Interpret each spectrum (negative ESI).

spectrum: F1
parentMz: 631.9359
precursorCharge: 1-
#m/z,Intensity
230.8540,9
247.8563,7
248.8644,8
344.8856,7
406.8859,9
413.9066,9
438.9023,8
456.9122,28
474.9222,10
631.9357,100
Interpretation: Likely inorganic or metal-containing ion. Estimated probability 0.80. It comes off at 13.9 min. Collision energy 30.

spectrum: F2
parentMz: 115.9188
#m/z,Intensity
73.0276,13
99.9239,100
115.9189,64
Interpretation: Likely inorganic or metal-containing ion. Estimated probability 0.65. It comes off at 13.9 min. Collision energy 30.

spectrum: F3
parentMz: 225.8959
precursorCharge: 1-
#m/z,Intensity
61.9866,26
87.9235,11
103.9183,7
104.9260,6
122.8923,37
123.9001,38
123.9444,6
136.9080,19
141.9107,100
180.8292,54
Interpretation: Likely inorganic or metal-containing ion. Estimated probability 0.80. It comes off at 13.9 min. Collision energy 30.

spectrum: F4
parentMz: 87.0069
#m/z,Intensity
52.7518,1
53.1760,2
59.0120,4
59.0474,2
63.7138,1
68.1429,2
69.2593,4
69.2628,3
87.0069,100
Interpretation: Likely inorganic or metal-containing ion. This scan alone may not settle the call. Estimated probability 0.78. It comes off at 13.9 min. Collision energy 30.

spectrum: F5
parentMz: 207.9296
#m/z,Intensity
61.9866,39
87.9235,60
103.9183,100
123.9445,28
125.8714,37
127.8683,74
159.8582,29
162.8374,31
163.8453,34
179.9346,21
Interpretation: Likely inorganic or metal-containing ion. Estimated probability 0.80. It comes off at 13.9 min. Collision energy 30.

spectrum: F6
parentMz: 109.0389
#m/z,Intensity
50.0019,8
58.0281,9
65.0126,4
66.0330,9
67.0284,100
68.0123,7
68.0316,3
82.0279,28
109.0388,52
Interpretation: Mass differences fit HCN to 82.0279, C2H2O to 67.0284. It comes off at 14.0 min. Collision energy 30.

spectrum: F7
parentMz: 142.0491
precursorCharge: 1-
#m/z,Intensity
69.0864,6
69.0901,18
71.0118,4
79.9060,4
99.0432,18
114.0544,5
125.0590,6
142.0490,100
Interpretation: Mass differences fit CO to 114.0544, HNCO to 99.0432. It comes off at 14.0 min. Collision energy 30.

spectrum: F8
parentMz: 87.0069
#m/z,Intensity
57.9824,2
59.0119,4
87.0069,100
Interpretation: Likely inorganic or metal-containing ion. This scan alone may not settle the call. Estimated probability 0.78. It comes off at 14.0 min. Collision energy 30.

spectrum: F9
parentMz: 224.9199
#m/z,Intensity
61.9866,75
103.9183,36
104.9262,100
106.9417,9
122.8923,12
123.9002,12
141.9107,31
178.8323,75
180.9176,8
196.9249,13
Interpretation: Likely inorganic or metal-containing ion. Estimated probability 0.80. The spectrum may be mixed. It comes off at 14.0 min. Collision energy 30.

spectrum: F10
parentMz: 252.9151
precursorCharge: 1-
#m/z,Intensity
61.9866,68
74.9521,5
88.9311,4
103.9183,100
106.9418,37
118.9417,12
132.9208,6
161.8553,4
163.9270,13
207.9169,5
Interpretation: Likely inorganic or metal-containing ion. Estimated probability 0.80. It comes off at 14.0 min. Collision energy 30.

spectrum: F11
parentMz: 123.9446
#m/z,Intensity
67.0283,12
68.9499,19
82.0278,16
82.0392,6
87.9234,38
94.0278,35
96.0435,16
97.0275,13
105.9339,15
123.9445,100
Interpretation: Mass differences fit H2O to 105.9339, 2 H2O to 87.9234. It comes off at 14.0 min. Collision energy 30.

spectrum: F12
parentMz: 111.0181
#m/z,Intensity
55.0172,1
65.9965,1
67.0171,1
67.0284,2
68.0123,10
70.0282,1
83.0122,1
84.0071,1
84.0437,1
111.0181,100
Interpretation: Mass differences fit HNCO to 68.0123, CO2 to 67.0284, CH3NO to 65.9965. It comes off at 14.0 min. Collision energy 30.

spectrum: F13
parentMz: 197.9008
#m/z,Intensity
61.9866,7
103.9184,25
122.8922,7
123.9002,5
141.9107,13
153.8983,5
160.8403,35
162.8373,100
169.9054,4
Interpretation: Likely inorganic or metal-containing ion. Estimated probability 0.80. The spectrum may be mixed. It comes off at 14.1 min. Collision energy 30.

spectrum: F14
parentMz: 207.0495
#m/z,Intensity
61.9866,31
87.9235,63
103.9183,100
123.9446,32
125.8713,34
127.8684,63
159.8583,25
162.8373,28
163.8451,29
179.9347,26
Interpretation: Likely inorganic or metal-containing ion. Estimated probability 0.80. The spectrum may be mixed. It comes off at 14.1 min. Collision energy 30.

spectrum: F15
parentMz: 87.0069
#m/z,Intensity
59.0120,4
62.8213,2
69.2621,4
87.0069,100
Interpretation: Likely inorganic or metal-containing ion. This scan alone may not settle the call. Estimated probability 0.78. It comes off at 14.1 min. Collision energy 30.

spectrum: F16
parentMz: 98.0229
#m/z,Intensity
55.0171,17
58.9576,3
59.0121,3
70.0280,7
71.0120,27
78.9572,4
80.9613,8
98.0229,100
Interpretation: Mass differences fit HCN to 71.0120, CO to 70.0280, HNCO to 55.0171. It comes off at 14.2 min. Collision energy 30.

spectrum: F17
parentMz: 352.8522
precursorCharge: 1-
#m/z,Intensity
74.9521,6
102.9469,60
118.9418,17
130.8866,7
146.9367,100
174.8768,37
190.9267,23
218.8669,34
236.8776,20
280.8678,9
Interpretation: Likely inorganic or metal-containing ion. Estimated probability 0.80. It comes off at 14.2 min. Collision energy 30.

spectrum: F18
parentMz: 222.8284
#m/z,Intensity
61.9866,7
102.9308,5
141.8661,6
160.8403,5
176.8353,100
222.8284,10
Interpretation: Likely inorganic or metal-containing ion. Estimated probability 0.80. It comes off at 14.2 min. Collision energy 30.

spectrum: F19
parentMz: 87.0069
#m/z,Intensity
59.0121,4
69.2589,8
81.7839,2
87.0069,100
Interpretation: Likely inorganic or metal-containing ion. This scan alone may not settle the call. Estimated probability 0.78. It comes off at 14.2 min. Collision energy 30.

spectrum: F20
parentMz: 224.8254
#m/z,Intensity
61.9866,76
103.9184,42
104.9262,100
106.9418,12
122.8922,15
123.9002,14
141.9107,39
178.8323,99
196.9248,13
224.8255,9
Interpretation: Likely inorganic or metal-containing ion. Estimated probability 0.80. The spectrum may be mixed. It comes off at 14.3 min. Collision energy 30.

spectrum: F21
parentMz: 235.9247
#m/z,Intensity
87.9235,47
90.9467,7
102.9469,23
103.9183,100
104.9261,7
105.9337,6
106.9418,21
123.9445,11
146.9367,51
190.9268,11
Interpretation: Likely inorganic or metal-containing ion. Estimated probability 0.80. It comes off at 14.3 min. Collision energy 30.

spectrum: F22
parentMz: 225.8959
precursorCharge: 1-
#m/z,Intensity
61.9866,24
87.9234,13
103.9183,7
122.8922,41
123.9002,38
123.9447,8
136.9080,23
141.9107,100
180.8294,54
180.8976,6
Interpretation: Likely inorganic or metal-containing ion. Estimated probability 0.80. It comes off at 14.3 min. Collision energy 30.

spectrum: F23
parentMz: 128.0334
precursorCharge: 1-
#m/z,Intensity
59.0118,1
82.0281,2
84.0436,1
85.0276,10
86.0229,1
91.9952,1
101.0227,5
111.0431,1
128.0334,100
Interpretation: Mass differences fit HCN to 101.0227, HNCO to 85.0276, CH2O2 to 82.0281. It comes off at 14.4 min. Collision energy 30.

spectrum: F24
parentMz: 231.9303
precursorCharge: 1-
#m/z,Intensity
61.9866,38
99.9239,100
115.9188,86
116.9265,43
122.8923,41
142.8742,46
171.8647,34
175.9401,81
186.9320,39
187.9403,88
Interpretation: Likely inorganic or metal-containing ion. Estimated probability 0.65. It comes off at 14.5 min. Collision energy 30.

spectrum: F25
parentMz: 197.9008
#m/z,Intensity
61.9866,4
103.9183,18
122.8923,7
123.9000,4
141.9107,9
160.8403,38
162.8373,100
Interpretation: Likely inorganic or metal-containing ion. Estimated probability 0.80. The spectrum may be mixed. It comes off at 14.5 min. Collision energy 30.

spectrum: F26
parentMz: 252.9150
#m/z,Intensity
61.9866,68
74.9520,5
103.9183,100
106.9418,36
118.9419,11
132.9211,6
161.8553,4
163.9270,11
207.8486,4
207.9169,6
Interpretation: Likely inorganic or metal-containing ion. Estimated probability 0.80. It comes off at 14.5 min. Collision energy 30.

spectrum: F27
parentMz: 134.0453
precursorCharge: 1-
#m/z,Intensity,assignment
92.0236,14,
107.0344,17,C3H7O4- (loss of HCN)
134.0453,100,C4H8NO4- precursor
Interpretation: Ion formula C4H8NO4-; adduct and structure open. This scan alone may not settle the call. Estimated probability 0.97. It comes off at 14.7 min. Collision energy 30.

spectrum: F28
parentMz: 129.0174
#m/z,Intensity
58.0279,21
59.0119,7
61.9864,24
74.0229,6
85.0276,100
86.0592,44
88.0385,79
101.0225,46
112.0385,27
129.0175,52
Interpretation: Mass differences fit CO to 101.0225, CO2 to 85.0276. The spectrum may be mixed. It comes off at 14.7 min. Collision energy 30.

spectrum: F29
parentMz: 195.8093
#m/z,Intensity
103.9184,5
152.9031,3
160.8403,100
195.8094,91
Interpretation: Likely inorganic or metal-containing ion. Estimated probability 0.80. It comes off at 14.7 min. Collision energy 30.

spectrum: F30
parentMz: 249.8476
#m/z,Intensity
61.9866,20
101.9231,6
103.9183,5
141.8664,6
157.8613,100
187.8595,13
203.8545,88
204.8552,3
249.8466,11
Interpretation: Likely inorganic or metal-containing ion. Estimated probability 0.80. It comes off at 14.7 min. Collision energy 30.

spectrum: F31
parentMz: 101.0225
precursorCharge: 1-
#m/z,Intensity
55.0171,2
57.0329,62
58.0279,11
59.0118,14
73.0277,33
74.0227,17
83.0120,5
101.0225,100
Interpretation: Mass differences fit CO to 73.0277, C2H2O to 59.0118, CO2 to 57.0329. It comes off at 14.8 min. Collision energy 30.

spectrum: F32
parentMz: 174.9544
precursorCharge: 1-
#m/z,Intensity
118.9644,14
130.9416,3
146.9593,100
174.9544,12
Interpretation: Likely calcium adduct ion: CaC3H3O6-. Estimated probability 0.89. It comes off at 14.8 min. Collision energy 30.

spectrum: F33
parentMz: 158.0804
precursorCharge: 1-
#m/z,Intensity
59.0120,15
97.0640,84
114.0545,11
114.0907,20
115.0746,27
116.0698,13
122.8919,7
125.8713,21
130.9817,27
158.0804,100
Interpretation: Mass differences fit C2H2O to 116.0698, HNCO to 115.0746, CO2 to 114.0907. It comes off at 14.8 min. Collision energy 30.

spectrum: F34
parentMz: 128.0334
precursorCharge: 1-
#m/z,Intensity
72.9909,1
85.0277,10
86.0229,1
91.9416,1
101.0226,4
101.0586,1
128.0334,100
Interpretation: Mass differences fit HCN to 101.0226, HNCO to 85.0277. It comes off at 14.8 min. Collision energy 30.

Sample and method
Organism: Homo sapiens
Preparation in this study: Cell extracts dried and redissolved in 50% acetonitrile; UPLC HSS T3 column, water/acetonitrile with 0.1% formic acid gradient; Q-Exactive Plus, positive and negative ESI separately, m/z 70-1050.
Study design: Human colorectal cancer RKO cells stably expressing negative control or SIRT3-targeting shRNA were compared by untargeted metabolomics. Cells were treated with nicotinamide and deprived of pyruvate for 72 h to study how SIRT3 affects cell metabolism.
Time: 72 h pyruvate deprivation
Method: negative mode, HSS T3 reversed phase
Treatment: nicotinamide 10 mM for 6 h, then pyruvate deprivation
Genotype: wild type (negative control shRNA)
Strain: RKO
Material: colorectal cancer cells
Project: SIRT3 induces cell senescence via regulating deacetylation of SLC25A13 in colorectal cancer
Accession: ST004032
